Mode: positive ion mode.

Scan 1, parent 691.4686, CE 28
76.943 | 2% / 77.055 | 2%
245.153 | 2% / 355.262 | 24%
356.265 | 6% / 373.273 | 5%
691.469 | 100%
Ion C42H68KO5+, likely [M+K]+ of C42H68O5; structure open. Likely class: Steroids and steroid derivatives. This ion alone may not settle the call. (p = 0.89).
Annotated peaks: 245.153 = C16H21O2+; 355.262 = C24H35O2+; 373.273 = C24H37O3+; 691.469 = precursor

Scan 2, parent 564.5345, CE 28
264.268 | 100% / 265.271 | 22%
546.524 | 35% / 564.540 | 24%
Probably Cer 36:2;O2, C36H69NO3, as [M+H]+. (p = 0.81).
Annotated peaks: 264.268 = C18H34N+; 546.524 = C36H68NO2+; 564.540 = precursor

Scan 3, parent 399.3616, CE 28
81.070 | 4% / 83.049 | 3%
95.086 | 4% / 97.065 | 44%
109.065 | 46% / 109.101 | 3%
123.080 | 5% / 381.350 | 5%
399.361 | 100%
[M+H]+ of C28H46O; a weak lead is CCC(C)CCCC(C)C1CCC2C3CCC4=CC(=O)CCC4(C)C3CCC12C or something close to it. Likely class: Steroids and steroid derivatives. (p = 0.51).
Annotated peaks: 81.070 = C6H9+; 83.049 = C5H7O+; 95.086 = C7H11+; 97.065 = C6H9O+; 109.065 = C7H9O+; 109.101 = C8H13+; 123.080 = C8H11O+; 399.361 = precursor
Structure candidates for C28H46O [M+H]+, most likely first: 30% campest-4-en-3-one, CC(C)C(C)CCC(C)C1CCC2C3CCC4=CC(=O)CCC4(C)C3CCC12C; 7% CCC(C)CCCC(C)C1CCC2C3CCC4=CC(=O)CCC4(C)C3CCC12C; 4% CCC(CCCC1CCC2C3CCC4=CC(=O)CCC4(C)C3CCC12C)C(C)C; 3% CC(C)CCCC(C)C1CCC2C3C(C)CC4=CC(=O)CCC4(C)C3CCC12C; 56% other

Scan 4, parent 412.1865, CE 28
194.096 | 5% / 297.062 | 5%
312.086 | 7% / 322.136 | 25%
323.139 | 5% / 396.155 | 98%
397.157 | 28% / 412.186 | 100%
Formula candidates: C22H26N3O5+ 0.20. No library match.

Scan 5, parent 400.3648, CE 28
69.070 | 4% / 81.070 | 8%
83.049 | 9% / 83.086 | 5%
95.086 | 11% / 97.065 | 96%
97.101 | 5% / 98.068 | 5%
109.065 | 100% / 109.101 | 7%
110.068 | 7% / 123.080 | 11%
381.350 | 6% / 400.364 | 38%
Ion C28H47O+, likely [M+H]+ of C28H46O; structure open. Likely class: Steroids and steroid derivatives. What was isolated is the M+1 isotope of that ion. (p = 0.87).

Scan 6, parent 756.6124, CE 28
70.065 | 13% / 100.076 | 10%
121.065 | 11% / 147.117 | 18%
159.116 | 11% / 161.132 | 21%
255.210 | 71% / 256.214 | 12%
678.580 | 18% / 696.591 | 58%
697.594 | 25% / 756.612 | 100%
Precursor loses C2H4O2 to 696.591. Low-mass fragments fit 161.132 C12H17+, 159.116 C12H15+, 147.117 C11H15+, 121.065 C8H9O+, 100.076 C5H10NO+, 70.065 C4H8N+. Formula: undetermined. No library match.

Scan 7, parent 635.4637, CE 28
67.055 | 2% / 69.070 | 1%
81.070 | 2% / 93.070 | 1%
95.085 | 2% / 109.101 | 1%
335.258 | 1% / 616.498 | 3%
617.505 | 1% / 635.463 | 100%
Composition C39H64NaO5+; not identified further. Likely class: Glycerolipids. This ion alone may not settle the call. (p = 0.98).
Annotated peaks: 67.055 = C5H7+; 69.070 = C5H9+; 81.070 = C6H9+; 93.070 = C7H9+; 95.085 = C7H11+; 109.101 = C8H13+; 335.258 = C21H35O3+; 635.463 = precursor

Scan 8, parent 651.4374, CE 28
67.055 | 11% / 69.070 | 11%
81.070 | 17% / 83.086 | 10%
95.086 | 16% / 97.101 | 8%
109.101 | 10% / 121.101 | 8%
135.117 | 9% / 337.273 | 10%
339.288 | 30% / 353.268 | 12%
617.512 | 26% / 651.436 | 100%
Tentative composition C39H64KO5+.
Annotated peaks: 67.055 = C5H7+; 69.070 = C5H9+; 81.070 = C6H9+; 83.086 = C6H11+; 95.086 = C7H11+; 97.101 = C7H13+; 109.101 = C8H13+; 121.101 = C9H13+; 135.117 = C10H15+; 337.273 = C21H37O3+; 339.288 = C21H39O3+; 353.268 = C21H37O4+; 651.436 = precursor

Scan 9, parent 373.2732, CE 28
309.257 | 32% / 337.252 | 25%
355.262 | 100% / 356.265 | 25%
Ion C24H37O3+, likely [M+H]+ of C24H36O3; structure open. Likely class: Steroids and steroid derivatives. (p = 0.77).
Annotated peaks: 309.257 = C23H33+; 337.252 = C24H33O+; 355.262 = C24H35O2+
Structure candidates for C24H40O5 [M+H-2H2O]+, most likely first: 11% cholic acid, CC(CCC(=O)O)C1CCC2C3C(O)CC4CC(O)CCC4(C)C3CC(O)C12C; 89% other

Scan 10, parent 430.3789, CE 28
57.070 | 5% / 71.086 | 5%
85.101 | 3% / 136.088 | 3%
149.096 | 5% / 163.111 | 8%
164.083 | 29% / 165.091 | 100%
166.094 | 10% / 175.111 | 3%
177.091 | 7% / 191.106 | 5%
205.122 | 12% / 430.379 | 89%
Low-mass fragments fit 163.111 C11H15O+, 57.070 C4H9+. Formula: undetermined. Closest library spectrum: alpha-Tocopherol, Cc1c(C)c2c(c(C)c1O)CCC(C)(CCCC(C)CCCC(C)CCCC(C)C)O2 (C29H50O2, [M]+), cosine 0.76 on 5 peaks; too weak to name it.

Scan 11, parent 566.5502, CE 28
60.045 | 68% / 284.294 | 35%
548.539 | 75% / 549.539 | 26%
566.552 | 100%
Composition C36H72NO3+; not identified further. (p = 1.00).
Annotated peaks: 60.045 = C2H6NO+; 284.294 = C18H38NO+; 548.539 = C36H70NO2+; 566.552 = precursor

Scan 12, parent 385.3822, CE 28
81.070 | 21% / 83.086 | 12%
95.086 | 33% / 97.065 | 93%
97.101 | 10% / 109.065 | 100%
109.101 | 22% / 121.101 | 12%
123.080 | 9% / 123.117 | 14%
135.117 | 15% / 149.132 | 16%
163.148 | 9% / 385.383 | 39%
Low-mass fragments fit 163.148 C12H19+, 149.132 C11H17+, 135.117 C10H15+, 123.117 C9H15+, 123.080 C8H11O+, 121.101 C9H13+, 109.101 C8H13+, 109.065 C7H9O+, 97.101 C7H13+, 97.065 C6H9O+, 95.086 C7H11+, 83.086 C6H11+, 81.070 C6H9+. Formula: undetermined. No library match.

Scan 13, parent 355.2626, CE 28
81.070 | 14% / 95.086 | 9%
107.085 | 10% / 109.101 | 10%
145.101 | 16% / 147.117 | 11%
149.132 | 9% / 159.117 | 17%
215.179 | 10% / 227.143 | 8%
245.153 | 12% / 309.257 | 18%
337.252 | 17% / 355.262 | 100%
[M+H-2H2O]+ of C24H38O4; best candidate, uncertain: 12-Ketolithocholic acid, CC(CCC(=O)O)C1CCC2C3CCC4CC(O)CCC4(C)C3CC(=O)C12C. Likely class: Steroids and steroid derivatives. (p = 0.67).
Annotated peaks: 81.070 = C6H9+; 95.086 = C7H11+; 107.085 = C8H11+; 109.101 = C8H13+; 145.101 = C11H13+; 147.117 = C11H15+; 149.132 = C11H17+; 159.117 = C12H15+; 215.179 = C16H23+; 227.143 = C16H19O+; 245.153 = C16H21O2+; 309.257 = C23H33+; 337.252 = C24H33O+; 355.262 = precursor
Structure candidates for C24H38O4 [M+H-2H2O]+, most likely first: 67% 12-Ketolithocholic acid, CC(CCC(=O)O)C1CCC2C3CCC4CC(O)CCC4(C)C3CC(=O)C12C; 33% other

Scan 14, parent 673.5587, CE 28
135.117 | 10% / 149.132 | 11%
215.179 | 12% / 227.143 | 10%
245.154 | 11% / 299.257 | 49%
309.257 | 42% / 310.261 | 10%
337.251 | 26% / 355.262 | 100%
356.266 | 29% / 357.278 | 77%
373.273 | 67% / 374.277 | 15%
Ion C42H74NO5+, likely [M+NH4]+ of C42H70O5; structure open. Likely class: Steroids and steroid derivatives. What was isolated is the M+1 isotope of that ion. (p = 0.91).

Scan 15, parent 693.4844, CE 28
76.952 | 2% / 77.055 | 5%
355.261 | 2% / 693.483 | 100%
Composition C42H70KO5+; not identified further. This ion alone may not settle the call.
